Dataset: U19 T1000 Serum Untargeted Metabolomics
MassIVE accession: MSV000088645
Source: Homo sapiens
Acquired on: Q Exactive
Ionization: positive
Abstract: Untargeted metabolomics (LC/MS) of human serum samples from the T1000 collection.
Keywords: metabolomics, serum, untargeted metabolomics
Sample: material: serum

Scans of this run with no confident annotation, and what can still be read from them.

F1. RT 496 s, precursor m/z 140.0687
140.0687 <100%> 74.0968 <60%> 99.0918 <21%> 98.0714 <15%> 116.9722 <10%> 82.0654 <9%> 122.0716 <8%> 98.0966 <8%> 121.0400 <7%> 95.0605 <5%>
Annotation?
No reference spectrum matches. No formula scored well. Fragments with one fitting formula: 98.0714 C4H8N3+, 95.0605 C5H7N2+.

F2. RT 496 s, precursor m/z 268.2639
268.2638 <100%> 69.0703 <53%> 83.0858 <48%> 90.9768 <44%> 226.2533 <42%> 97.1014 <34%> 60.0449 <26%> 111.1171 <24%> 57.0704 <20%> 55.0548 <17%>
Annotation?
Tentative composition C17H34NO+. Estimated probability 0.88.

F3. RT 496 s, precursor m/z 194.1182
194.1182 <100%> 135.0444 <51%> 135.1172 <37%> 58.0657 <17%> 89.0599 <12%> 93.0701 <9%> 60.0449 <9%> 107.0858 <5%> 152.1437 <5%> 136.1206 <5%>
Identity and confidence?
Tentative composition C11H16NO2+. Estimated probability 0.80.
Structure candidates, most likely first: (3-carboxyphenyl)methyl-trimethylazanium, C[N+](C)(C)Cc1cccc(C(=O)O)c1 as [M]+, p=0.30; (4-carboxyphenyl)methyl-trimethylazanium, C[N+](C)(C)Cc1ccc(C(=O)O)cc1 as [M]+, p=0.17; 1,3-Benzodioxolylbutanamine, CCC(N)Cc1ccc2c(c1)OCO2 as [M+H]+, p=0.07; not listed, p=0.46

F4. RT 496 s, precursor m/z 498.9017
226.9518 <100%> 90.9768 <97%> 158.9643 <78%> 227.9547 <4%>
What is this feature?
Probably not a sample metabolite as such: salt cluster ion, C7H3O10F6Na6+. Estimated probability 0.96.

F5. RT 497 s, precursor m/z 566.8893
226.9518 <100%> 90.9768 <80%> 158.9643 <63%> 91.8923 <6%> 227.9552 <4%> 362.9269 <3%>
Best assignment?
Likely inorganic or metal-containing ion. Estimated probability 0.80.

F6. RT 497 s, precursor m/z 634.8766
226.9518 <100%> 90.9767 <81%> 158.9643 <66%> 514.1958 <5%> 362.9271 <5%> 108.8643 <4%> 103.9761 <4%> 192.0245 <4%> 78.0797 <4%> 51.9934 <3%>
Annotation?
Likely inorganic or metal-containing ion. Estimated probability 0.80.

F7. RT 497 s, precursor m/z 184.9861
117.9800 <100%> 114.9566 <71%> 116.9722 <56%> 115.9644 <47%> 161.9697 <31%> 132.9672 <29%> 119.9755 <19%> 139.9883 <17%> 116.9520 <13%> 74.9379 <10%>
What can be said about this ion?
Likely inorganic or metal-containing ion. This scan alone may not settle the call. Estimated probability 0.78.

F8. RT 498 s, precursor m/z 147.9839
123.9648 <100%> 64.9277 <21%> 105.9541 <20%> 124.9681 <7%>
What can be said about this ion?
Likely inorganic or metal-containing ion. Estimated probability 0.80.

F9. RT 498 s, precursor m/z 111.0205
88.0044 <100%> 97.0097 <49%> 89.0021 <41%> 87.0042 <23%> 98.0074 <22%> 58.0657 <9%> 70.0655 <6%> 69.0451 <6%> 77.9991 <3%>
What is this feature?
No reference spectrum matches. No formula scored well.

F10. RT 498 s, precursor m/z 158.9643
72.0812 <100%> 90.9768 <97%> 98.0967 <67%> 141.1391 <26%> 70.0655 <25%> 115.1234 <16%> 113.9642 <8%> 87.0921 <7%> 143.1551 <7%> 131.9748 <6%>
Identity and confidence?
Likely inorganic or metal-containing ion. This scan alone may not settle the call. Estimated probability 0.78.

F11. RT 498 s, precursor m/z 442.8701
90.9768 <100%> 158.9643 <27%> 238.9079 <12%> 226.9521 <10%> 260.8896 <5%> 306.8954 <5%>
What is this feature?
Likely inorganic or metal-containing ion. Estimated probability 0.80.

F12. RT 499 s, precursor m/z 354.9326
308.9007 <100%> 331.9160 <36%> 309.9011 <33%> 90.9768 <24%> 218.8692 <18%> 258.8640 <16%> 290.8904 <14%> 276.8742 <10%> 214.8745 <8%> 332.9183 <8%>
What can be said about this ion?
Likely inorganic or metal-containing ion. Estimated probability 0.80.

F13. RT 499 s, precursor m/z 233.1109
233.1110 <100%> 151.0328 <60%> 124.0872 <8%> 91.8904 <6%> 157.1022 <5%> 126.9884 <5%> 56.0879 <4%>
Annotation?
C13H17N2S+; most likely C13H16N2S as [M+H]+. No structure assigned. Estimated probability 0.74.

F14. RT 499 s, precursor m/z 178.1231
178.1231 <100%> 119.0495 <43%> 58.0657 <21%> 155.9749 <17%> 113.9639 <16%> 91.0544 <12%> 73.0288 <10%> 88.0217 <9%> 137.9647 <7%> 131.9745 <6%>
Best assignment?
Tentative composition C11H16NO+. Estimated probability 0.70.
Structure candidates for C11H16NO [M]+, most likely first: (2-formylphenyl)methyl-trimethylazanium, C[N+](C)(C)Cc1ccccc1C=O, p=0.25; trimethyl(phenacyl)azanium, C[N+](C)(C)CC(=O)c1ccccc1, p=0.11; (3-formylphenyl)methyl-trimethylazanium, C[N+](C)(C)Cc1cccc(C=O)c1, p=0.03; [(E)-2-(4-hydroxyphenyl)ethenyl]-trimethylazanium, C[N+](C)(C)C=Cc1ccc(O)cc1, p=0.03; not listed, p=0.58

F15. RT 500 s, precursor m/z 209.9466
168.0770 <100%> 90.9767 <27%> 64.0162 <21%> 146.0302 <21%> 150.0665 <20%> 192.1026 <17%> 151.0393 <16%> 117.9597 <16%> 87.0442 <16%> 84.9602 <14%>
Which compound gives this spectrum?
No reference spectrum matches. No formula scored well.
